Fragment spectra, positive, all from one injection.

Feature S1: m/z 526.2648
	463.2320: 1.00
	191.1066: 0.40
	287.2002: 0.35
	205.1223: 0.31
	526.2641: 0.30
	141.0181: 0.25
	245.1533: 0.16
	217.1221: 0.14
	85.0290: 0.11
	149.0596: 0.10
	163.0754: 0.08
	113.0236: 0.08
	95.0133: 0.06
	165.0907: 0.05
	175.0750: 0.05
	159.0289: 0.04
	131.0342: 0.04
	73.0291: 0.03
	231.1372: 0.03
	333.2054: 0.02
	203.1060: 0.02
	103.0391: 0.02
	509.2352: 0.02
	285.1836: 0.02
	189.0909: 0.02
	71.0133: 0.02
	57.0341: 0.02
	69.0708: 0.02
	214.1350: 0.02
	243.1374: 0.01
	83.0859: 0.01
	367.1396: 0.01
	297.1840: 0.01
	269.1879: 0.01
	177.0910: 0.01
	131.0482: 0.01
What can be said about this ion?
Ion C26H40NO10+, likely [M+NH4]+ of C26H36O10; structure open. Retention 8.3 min.

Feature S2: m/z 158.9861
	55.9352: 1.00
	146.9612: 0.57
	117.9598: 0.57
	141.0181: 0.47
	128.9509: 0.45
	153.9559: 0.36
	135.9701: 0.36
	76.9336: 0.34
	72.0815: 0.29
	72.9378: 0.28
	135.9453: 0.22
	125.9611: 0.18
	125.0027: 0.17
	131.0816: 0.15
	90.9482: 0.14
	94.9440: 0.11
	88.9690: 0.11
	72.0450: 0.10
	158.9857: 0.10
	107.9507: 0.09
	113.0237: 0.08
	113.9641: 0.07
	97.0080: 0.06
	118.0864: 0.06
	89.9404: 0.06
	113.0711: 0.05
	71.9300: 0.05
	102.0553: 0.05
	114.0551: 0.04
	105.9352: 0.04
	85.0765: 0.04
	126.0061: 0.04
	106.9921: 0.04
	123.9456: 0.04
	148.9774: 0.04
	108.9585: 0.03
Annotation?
Reads as inorganic or metal-containing ion. Retention 8.3 min.

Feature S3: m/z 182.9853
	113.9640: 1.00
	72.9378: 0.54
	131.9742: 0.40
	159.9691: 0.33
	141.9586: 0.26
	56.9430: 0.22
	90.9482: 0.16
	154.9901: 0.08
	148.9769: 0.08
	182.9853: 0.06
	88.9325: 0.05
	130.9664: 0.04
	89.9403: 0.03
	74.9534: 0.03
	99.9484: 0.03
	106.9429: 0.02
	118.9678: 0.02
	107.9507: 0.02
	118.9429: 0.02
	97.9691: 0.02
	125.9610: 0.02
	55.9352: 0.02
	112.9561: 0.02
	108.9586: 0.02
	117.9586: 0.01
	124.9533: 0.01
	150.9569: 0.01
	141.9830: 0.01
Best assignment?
Reads as inorganic or metal-containing ion. Retention 8.2 min.

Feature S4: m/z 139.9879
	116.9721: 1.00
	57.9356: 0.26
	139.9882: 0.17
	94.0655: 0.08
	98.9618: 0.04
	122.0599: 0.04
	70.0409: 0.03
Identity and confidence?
Reads as inorganic or metal-containing ion. Retention 8.3 min.

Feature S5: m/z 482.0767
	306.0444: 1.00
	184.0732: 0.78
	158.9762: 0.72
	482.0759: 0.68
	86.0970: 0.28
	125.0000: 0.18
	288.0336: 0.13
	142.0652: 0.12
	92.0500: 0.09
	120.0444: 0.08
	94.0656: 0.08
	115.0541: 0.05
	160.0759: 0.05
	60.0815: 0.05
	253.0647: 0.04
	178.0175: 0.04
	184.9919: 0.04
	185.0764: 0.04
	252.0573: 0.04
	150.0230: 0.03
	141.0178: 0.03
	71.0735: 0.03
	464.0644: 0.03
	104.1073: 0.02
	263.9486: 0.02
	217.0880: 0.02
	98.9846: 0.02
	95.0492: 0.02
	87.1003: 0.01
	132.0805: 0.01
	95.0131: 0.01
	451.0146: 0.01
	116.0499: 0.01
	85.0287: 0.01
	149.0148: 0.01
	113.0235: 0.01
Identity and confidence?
Low-mass fragments fit 160.0759 C10H10NO+, 142.0652 C10H8N+, 120.0444 C7H6NO+, 115.0541 C9H7+, 94.0656 C6H8N+, 92.0500 C6H6N+, 86.0970 C5H12N+, 60.0815 C3H10N+. Retention 8.2 min.

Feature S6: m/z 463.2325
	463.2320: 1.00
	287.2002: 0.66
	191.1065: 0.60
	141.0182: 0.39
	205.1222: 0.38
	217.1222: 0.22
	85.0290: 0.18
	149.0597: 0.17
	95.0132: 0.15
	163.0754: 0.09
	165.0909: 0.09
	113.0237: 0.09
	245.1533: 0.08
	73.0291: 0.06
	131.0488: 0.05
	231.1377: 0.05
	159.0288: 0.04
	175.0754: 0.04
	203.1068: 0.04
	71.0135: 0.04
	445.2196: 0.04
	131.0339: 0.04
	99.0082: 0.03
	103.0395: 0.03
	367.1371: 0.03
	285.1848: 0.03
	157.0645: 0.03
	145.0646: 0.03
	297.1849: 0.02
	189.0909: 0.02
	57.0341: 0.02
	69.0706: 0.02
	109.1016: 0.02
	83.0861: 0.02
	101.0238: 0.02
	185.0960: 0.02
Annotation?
Composition C25H35O8+; not identified further. Retention 8.3 min.
Fragment ions: 463.2320 precursor; 217.1222 C14H17O2+; 205.1222 C13H17O2+; 203.1068 C13H15O2+; 191.1065 C12H15O2+; 175.0754 C11H11O2+; 165.0909 C10H13O2+; 163.0754 C10H11O2+; 159.0288 C6H7O5+; 157.0645 C11H9O+; 149.0597 C9H9O2+; 141.0182 C6H5O4+; 131.0488 C9H7O+; 131.0339 C5H7O4+; 113.0237 C5H5O3+; 103.0395 C4H7O3+; 99.0082 C4H3O3+; 95.0132 C5H3O2+; 85.0290 C4H5O2+; 73.0291 C3H5O2+; 71.0135 C3H3O2+

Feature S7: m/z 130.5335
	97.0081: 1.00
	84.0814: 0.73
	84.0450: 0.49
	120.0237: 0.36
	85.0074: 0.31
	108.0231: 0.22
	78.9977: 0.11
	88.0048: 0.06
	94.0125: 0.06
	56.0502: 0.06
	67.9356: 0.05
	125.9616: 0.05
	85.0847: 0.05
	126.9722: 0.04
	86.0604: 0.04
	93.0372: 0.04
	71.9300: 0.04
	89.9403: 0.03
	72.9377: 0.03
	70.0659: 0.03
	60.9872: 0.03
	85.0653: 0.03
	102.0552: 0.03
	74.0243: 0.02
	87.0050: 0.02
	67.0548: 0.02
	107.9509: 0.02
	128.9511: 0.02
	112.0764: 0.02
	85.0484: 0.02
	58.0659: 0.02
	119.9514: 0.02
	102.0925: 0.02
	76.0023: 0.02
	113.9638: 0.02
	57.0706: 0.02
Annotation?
No confident match or formula. Retention 8.3 min.

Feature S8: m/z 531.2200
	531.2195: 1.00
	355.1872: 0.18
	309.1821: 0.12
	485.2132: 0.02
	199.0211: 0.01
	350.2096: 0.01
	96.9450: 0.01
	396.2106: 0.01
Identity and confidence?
Composition C26H36NaO10+; not identified further. This scan alone may not settle the call. Retention 8.3 min.

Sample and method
Species: Homo sapiens
Study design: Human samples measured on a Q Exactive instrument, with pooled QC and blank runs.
Method: Q Exactive
Project: data grenoble-08-06-2020-blabla
Keywords: chu
